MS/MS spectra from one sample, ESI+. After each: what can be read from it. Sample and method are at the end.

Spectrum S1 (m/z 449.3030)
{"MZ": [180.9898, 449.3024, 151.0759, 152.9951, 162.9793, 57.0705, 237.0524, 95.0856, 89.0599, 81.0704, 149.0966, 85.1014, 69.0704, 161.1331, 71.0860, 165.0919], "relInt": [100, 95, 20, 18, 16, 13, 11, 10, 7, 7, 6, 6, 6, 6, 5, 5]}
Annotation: C28H42NaO3+; most likely C28H42O3 as [M+Na]+. No structure assigned. Another ion of the same compound would help confirm this. Confidence 0.78. RT 398 s.
Fragment ions: 449.3024: C28H42NaO3+ precursor | 237.0524: C13H10NaO3+ | 165.0919: C10H13O2+ | 161.1331: C12H17+ | 151.0759: C9H11O2+ | 149.0966: C10H13O+ | 95.0856: C7H11+ | 85.1014: C6H13+ | 81.0704: C6H9+ | 71.0860: C5H11+ | 69.0704: C5H9+ | 57.0705: C4H9+

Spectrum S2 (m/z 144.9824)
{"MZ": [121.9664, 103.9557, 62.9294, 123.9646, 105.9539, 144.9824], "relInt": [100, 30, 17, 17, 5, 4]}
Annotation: Likely inorganic or metal-containing ion. Confidence 0.80. RT 398 s.

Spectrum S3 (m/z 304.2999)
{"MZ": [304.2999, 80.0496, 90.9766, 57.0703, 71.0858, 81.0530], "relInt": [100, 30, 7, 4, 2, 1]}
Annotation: [M]+ of C21H38N; a weak lead is Cetylpyridinium, CCCCCCCCCCCCCCCC[n+]1ccccc1 or something close to it. Likely class: Pyridines and derivatives. Confidence 0.61. RT 398 s.
Fragment ions: 304.2999: C21H38N+ precursor | 80.0496: C5H6N+ | 71.0858: C5H11+ | 57.0703: C4H9+
Chance of each structure for C21H38N [M]+: Cetylpyridinium, CCCCCCCCCCCCCCCC[n+]1ccccc1 0.61 | none of these 0.39

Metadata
Source: Homo sapiens
Mass spectrometer: Q Exactive
Study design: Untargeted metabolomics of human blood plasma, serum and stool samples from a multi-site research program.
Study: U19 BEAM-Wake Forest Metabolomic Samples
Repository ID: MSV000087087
